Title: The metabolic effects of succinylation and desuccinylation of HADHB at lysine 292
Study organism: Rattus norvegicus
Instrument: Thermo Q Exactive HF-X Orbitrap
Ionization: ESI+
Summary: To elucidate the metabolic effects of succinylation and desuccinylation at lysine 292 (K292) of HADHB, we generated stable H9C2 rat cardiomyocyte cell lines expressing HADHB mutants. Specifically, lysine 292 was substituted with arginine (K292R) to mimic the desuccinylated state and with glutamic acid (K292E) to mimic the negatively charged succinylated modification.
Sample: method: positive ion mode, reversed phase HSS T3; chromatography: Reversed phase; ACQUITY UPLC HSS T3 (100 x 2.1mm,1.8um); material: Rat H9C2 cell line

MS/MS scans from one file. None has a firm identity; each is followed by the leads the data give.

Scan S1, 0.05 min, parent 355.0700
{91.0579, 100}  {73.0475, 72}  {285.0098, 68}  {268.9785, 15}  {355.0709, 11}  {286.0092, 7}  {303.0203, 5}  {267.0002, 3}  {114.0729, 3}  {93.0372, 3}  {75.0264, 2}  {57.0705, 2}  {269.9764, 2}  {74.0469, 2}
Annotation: Likely siloxane background ion. (p = 0.95)

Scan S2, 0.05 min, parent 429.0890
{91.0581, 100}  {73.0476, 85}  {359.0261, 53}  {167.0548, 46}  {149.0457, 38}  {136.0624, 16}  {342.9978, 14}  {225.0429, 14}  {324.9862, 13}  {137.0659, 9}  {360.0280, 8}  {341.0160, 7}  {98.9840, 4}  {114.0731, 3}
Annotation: Likely siloxane background ion. (p = 0.95)

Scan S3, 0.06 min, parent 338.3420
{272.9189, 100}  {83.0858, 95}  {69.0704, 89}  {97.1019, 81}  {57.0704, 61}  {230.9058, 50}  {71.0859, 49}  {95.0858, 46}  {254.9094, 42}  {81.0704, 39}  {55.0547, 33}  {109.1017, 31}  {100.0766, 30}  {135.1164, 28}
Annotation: A weak lead: FA 22:1 amide, C22H43NO, [M+H]+. (p = 0.55).
Fragment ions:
  55.0547 C4H7+
  57.0704 C4H9+
  69.0704 C5H9+
  71.0859 C5H11+
  81.0704 C6H9+
  83.0858 C6H11+
  95.0858 C7H11+
  97.1019 C7H13+
  100.0766 C5H10NO+
  109.1017 C8H13+
  135.1164 C10H15+

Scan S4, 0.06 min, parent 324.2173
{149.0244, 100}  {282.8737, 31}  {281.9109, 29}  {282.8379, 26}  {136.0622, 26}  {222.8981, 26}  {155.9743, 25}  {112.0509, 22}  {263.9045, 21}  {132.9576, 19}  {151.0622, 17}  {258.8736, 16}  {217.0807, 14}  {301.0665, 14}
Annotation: Low-mass fragments fit 136.0622 C5H6N5+, 112.0509 C4H6N3O+.

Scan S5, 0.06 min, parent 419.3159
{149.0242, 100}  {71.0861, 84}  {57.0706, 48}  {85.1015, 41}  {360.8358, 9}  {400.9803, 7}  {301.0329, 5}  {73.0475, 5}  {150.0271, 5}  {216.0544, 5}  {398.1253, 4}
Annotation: Formula candidates: C26H43O4+, score 0.72. The first would be C26H42O4 as [M+H]+. Under C26H43O4+: assigned ions: 149.0242 C8H5O3+, 85.1015 C6H13+, 71.0861 C5H11+, 57.0706 C4H9+.

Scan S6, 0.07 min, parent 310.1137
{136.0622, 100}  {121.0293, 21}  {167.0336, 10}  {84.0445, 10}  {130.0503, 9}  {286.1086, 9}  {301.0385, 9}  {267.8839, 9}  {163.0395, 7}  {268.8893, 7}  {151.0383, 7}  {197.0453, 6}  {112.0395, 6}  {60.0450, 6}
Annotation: Low-mass fragments fit 136.0622 C5H6N5+, 130.0503 C5H8NO3+, 112.0395 C5H6NO2+, 84.0445 C4H6NO+, 60.0450 C2H6NO+. Formula candidates: C12H16N5O5+, score 0.41.

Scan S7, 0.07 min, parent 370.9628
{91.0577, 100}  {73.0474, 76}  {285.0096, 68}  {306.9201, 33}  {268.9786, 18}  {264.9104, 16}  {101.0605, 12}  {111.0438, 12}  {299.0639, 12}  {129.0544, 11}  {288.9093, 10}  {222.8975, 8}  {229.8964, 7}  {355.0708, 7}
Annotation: Likely metal adduct ion. (p = 0.88)

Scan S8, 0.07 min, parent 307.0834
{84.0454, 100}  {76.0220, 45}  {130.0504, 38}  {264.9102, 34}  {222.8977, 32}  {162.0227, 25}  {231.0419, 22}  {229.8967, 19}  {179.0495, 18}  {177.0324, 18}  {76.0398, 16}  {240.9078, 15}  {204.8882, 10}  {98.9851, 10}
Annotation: Low-mass fragments fit 76.0398 C2H6NO2+.

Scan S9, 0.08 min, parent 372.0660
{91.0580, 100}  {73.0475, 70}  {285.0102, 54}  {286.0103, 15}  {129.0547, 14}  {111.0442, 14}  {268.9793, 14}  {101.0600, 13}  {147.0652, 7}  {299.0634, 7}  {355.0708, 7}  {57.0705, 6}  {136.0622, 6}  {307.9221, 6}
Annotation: Low-mass fragments fit 136.0622 C5H6N5+, 129.0547 C6H9O3+, 111.0442 C6H7O2+, 101.0600 C5H9O2+, 57.0705 C4H9+.

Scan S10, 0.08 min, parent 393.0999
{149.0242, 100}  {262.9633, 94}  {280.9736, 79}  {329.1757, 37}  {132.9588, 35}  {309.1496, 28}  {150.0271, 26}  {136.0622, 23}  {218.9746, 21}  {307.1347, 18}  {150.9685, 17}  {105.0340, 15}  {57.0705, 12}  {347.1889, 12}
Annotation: Low-mass fragments fit 136.0622 C5H6N5+, 57.0705 C4H9+.

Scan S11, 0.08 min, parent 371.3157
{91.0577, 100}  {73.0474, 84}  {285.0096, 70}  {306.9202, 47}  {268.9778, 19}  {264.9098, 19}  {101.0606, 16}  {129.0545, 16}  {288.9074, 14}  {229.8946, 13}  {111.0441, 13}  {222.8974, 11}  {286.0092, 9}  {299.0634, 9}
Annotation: Composition C22H43O4+; not identified further. Much of the strong signal is not assigned to this ion.

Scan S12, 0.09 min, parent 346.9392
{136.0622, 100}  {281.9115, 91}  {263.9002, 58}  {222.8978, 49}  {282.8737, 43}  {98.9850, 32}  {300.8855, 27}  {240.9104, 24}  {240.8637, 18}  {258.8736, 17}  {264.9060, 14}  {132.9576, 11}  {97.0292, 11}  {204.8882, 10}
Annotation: Likely inorganic or metal-containing ion. (p = 0.80)

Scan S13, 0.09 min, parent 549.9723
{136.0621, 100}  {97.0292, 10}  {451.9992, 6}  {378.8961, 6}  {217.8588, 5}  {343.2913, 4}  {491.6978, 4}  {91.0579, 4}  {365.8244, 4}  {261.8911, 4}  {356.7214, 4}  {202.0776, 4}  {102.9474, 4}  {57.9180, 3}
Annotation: Low-mass fragments fit 136.0621 C5H6N5+, 97.0292 C5H5O2+.

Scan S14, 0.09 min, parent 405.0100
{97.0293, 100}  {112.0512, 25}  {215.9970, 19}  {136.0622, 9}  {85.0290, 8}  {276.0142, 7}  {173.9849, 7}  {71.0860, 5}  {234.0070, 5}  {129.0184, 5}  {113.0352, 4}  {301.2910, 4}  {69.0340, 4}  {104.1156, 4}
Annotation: Low-mass fragments fit 136.0622 C5H6N5+, 112.0512 C4H6N3O+, 97.0293 C5H5O2+, 85.0290 C4H5O2+, 71.0860 C5H11+.

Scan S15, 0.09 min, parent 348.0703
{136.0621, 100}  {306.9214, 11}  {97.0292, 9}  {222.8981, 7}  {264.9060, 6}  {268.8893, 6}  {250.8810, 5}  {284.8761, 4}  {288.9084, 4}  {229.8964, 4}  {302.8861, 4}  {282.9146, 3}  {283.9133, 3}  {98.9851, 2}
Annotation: Low-mass fragments fit 136.0621 C5H6N5+, 97.0292 C5H5O2+.
